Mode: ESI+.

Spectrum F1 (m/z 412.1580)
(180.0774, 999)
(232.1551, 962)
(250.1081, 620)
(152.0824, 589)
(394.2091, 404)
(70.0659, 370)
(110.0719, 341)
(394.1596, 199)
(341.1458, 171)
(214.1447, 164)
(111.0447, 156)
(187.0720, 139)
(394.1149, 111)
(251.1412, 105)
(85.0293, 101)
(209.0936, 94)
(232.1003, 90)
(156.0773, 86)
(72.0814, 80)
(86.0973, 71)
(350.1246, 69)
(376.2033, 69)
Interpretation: Small ions: 156.0773 C6H10N3O2+, 152.0824 C7H10N3O+, 111.0447 C6H7O2+, 110.0719 C5H8N3+, 86.0973 C5H12N+, 85.0293 C4H5O2+, 72.0814 C4H10N+, 70.0659 C4H8N+. Commonly read as 110.0719 (histidine immonium), 70.0659 (proline immonium), though other structures fit. It comes off at 326 s.

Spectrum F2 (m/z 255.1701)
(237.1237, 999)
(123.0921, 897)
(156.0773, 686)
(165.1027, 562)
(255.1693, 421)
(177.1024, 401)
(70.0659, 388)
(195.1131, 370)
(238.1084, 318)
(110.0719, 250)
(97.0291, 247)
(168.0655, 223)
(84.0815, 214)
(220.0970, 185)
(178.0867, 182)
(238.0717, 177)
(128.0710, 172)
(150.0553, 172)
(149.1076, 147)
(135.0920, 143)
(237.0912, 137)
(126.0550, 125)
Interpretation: Ion formula probably C13H23N2O3+. This spectrum alone may not be enough to confirm it. It comes off at 326 s.
Assigned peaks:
- 70.0659: C4H8N+
- 84.0815: C5H10N+
- 97.0291: C5H5O2+
- 123.0921: C7H11N2+
- 126.0550: C6H8NO2+
- 128.0710: C6H10NO2+
- 135.0920: C8H11N2+
- 149.1076: C9H13N2+
- 165.1027: C9H13N2O+ (C4H10O2 lost)
- 168.0655: C8H10NO3+ (C5H13N lost)
- 177.1024: C10H13N2O+ (C3H10O2 lost)
- 178.0867: C10H12NO2+ (C3H11NO lost)
- 195.1131: C10H15N2O2+ (C3H8O lost)
- 255.1693: C13H23N2O3+ precursor

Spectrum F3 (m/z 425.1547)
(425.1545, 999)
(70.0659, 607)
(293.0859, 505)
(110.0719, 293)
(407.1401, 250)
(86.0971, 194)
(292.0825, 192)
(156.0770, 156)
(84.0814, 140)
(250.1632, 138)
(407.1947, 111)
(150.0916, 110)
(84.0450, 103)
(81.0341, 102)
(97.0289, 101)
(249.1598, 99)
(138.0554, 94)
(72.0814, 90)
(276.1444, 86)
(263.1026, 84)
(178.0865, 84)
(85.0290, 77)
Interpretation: Mass differences fit C6H10O5 to 263.1026. Small ions: 156.0770 C6H10N3O2+, 150.0916 C9H12NO+, 138.0554 C7H8NO2+, 110.0719 C5H8N3+, 97.0289 C5H5O2+, 86.0971 C5H12N+, 85.0290 C4H5O2+, 84.0814 C5H10N+, 84.0450 C4H6NO+, 81.0341 C5H5O+, 72.0814 C4H10N+, 70.0659 C4H8N+. Commonly read as 110.0719 (histidine immonium), 86.0971 (leucine or isoleucine immonium), 84.0814 (lysine or pipecolate immonium), though other structures fit. It comes off at 328 s.

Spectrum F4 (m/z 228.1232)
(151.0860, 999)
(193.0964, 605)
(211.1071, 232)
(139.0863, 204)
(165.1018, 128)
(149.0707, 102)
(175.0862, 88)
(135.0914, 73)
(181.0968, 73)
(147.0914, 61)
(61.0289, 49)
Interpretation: Ion formula probably C11H18NO4+. A better scan would help confirm this. Some main peaks are unassigned, so the spectrum may be mixed. It comes off at 328 s.

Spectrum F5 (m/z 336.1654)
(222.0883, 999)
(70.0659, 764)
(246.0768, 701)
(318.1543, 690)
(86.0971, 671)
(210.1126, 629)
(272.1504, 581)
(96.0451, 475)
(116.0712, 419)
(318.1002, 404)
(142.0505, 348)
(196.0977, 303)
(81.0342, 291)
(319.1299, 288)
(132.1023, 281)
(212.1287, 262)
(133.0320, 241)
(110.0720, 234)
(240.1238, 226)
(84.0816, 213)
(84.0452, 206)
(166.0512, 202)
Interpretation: Likely formula C14H25NO8 ([M+H]+, ion C14H26NO8+). A better scan would help confirm this. It comes off at 330 s.
Assigned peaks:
- 70.0659: C4H8N+
- 81.0342: C5H5O+
- 84.0452: C4H6NO+
- 84.0816: C5H10N+
- 86.0971: C5H12N+
- 96.0451: C5H6NO+
- 116.0712: C5H10NO2+
- 132.1023: C6H14NO2+
- 142.0505: C6H8NO3+
- 166.0512: C8H8NO3+
- 210.1126: C11H16NO3+
- 212.1287: C11H18NO3+
- 240.1238: C12H18NO4+ (C2H8O4 lost)
- 272.1504: C13H22NO5+ (CH2O2 + H2O lost)

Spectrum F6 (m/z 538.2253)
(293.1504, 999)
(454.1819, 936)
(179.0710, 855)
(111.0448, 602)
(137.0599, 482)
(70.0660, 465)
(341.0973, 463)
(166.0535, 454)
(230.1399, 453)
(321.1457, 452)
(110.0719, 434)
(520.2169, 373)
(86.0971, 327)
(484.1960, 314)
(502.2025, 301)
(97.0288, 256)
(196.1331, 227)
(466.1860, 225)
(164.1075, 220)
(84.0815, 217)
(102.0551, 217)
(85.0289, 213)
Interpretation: Ranked ion formulas (unconfirmed): C28H30F2N5O4+, score 0.10. Mass differences fit H2O to 520.2169, 3 H2O to 484.1960. Small ions: 164.1075 C10H14NO+, 111.0448 C6H7O2+, 110.0719 C5H8N3+, 102.0551 C4H8NO2+, 97.0288 C5H5O2+, 86.0971 C5H12N+, 85.0289 C4H5O2+, 84.0815 C5H10N+, 70.0660 C4H8N+. Commonly read as 110.0719 (histidine immonium), 86.0971 (leucine or isoleucine immonium), 84.0815 (lysine or pipecolate immonium), though other structures fit. It comes off at 328 s.

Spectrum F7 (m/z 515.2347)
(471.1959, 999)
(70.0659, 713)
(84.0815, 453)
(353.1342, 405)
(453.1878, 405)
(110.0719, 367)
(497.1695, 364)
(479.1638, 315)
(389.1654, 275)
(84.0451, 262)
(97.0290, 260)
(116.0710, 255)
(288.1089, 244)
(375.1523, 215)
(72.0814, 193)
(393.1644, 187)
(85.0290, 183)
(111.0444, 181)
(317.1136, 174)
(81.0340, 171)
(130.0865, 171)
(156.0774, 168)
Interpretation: Small ions: 156.0774 C6H10N3O2+, 130.0865 C6H12NO2+, 116.0710 C5H10NO2+, 111.0444 C6H7O2+, 110.0719 C5H8N3+, 97.0290 C5H5O2+, 85.0290 C4H5O2+, 84.0815 C5H10N+, 84.0451 C4H6NO+, 81.0340 C5H5O+, 72.0814 C4H10N+, 70.0659 C4H8N+. Commonly read as 110.0719 (histidine immonium), 84.0815 (lysine or pipecolate immonium), 84.0451 (glutamate or glutamine fragment), though other structures fit. It comes off at 327 s.

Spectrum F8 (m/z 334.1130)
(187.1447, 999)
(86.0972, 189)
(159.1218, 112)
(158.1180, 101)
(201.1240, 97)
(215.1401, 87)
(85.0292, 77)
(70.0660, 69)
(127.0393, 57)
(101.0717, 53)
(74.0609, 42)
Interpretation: Ion formula probably C13H20NO9+. This ion alone may not settle the call. Some main peaks are unassigned, so the spectrum may be mixed. It comes off at 331 s.

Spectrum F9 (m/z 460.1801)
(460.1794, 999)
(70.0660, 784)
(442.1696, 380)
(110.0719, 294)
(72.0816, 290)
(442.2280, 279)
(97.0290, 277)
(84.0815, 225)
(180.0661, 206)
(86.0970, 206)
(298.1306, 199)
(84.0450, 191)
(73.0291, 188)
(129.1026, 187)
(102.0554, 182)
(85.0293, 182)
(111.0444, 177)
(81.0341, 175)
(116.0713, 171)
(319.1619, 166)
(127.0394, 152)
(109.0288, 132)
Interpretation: Mass differences fit C2H8NO4P to 319.1619. Small ions: 129.1026 C6H13N2O+, 127.0394 C6H7O3+, 116.0713 C5H10NO2+, 111.0444 C6H7O2+, 110.0719 C5H8N3+, 109.0288 C6H5O2+, 102.0554 C4H8NO2+, 97.0290 C5H5O2+, 86.0970 C5H12N+, 85.0293 C4H5O2+, 84.0815 C5H10N+, 84.0450 C4H6NO+, 81.0341 C5H5O+, 73.0291 C3H5O2+, 72.0816 C4H10N+, 70.0660 C4H8N+. Commonly read as 110.0719 (histidine immonium), 86.0970 (leucine or isoleucine immonium), 84.0815 (lysine or pipecolate immonium), though other structures fit. It comes off at 327 s.

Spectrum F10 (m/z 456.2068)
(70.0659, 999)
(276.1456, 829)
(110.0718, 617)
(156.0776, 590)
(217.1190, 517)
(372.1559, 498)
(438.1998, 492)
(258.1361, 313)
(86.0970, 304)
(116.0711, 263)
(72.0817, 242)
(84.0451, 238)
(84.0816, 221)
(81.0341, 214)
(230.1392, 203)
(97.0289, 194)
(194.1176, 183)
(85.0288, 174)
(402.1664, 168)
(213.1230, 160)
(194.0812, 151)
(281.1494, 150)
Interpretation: Mass differences fit C6H12O6 to 276.1456. Small ions: 156.0776 C6H10N3O2+, 116.0711 C5H10NO2+, 110.0718 C5H8N3+, 97.0289 C5H5O2+, 86.0970 C5H12N+, 85.0288 C4H5O2+, 84.0816 C5H10N+, 84.0451 C4H6NO+, 81.0341 C5H5O+, 70.0659 C4H8N+. Commonly read as 110.0718 (histidine immonium), 86.0970 (leucine or isoleucine immonium), 84.0816 (lysine or pipecolate immonium), though other structures fit. It comes off at 327 s.

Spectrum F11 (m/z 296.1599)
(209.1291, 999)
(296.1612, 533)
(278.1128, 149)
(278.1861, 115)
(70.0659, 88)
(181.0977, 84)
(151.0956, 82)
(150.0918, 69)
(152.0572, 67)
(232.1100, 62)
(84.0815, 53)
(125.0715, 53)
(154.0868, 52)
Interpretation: Ranked ion formulas (unconfirmed): C14H22N3O4+, score 0.79. If right, neutral C14H21N3O4, [M+H]+. Under C14H22N3O4+: assigned ions: 232.1100 C12H14N3O2+, 209.1291 C11H17N2O2+, 181.0977 C9H13N2O2+, 154.0868 C8H12NO2+, 150.0918 C9H12NO+, 125.0715 C6H9N2O+, 84.0815 C5H10N+, 70.0659 C4H8N+. It comes off at 331 s.

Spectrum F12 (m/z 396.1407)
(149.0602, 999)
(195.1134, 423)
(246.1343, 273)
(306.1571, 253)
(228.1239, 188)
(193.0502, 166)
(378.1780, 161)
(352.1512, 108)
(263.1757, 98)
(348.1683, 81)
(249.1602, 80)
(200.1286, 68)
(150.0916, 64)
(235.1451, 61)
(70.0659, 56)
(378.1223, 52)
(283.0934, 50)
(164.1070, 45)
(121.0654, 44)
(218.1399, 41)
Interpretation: Small ions: 150.0916 C9H12NO+, 70.0659 C4H8N+. It comes off at 331 s.

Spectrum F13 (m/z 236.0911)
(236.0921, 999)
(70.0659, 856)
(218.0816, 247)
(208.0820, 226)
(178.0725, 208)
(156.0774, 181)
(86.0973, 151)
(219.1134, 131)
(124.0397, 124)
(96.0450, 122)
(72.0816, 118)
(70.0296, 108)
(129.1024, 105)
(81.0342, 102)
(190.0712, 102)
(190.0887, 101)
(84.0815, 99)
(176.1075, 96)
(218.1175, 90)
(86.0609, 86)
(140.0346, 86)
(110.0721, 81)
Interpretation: The ion is C12H14NO4+. A better scan would help confirm this. It comes off at 326 s.
Assigned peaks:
- 70.0296: C3H4NO+
- 70.0659: C4H8N+
- 72.0816: C4H10N+
- 81.0342: C5H5O+
- 84.0815: C5H10N+
- 86.0609: C4H8NO+
- 96.0450: C5H6NO+
- 124.0397: C6H6NO2+
- 140.0346: C6H6NO3+ (C6H8O lost)
- 218.0816: C12H12NO3+ (H2O lost)
- 236.0921: C12H14NO4+ precursor

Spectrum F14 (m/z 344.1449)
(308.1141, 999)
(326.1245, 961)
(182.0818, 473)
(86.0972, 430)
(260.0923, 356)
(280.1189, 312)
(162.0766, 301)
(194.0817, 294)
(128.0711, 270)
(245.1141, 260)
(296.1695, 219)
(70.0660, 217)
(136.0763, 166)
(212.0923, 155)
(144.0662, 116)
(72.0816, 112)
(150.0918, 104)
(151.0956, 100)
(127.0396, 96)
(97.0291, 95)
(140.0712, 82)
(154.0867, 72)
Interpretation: Small ions: 154.0867 C8H12NO2+, 150.0918 C9H12NO+, 144.0662 C6H10NO3+, 140.0712 C7H10NO2+, 136.0763 C8H10NO+, 128.0711 C6H10NO2+, 127.0396 C6H7O3+, 97.0291 C5H5O2+, 86.0972 C5H12N+, 72.0816 C4H10N+, 70.0660 C4H8N+. Commonly read as 136.0763 (tyrosine immonium), 86.0972 (leucine or isoleucine immonium), 70.0660 (proline immonium), though other structures fit. It comes off at 331 s.

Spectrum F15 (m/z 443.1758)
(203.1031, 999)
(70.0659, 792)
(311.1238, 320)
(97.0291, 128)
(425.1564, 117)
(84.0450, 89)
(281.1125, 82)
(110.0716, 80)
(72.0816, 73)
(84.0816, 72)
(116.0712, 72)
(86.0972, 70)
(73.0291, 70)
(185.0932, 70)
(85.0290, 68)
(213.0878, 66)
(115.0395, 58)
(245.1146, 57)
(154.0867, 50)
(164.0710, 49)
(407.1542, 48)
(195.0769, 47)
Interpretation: Small ions: 154.0867 C8H12NO2+, 116.0712 C5H10NO2+, 115.0395 C5H7O3+, 110.0716 C5H8N3+, 97.0291 C5H5O2+, 86.0972 C5H12N+, 85.0290 C4H5O2+, 84.0816 C5H10N+, 84.0450 C4H6NO+, 73.0291 C3H5O2+, 72.0816 C4H10N+, 70.0659 C4H8N+. Commonly read as 70.0659 (proline immonium), though other structures fit. It comes off at 330 s.

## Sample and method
Source given for the study: cereal vinegar sediment (food)
Instrument: Q Exactive HF-X
Sample metadata: material: cereal vinegar sediment; method: positive mode, HSS T3, Q Exactive HF-X; extract: 80% methanol
Project: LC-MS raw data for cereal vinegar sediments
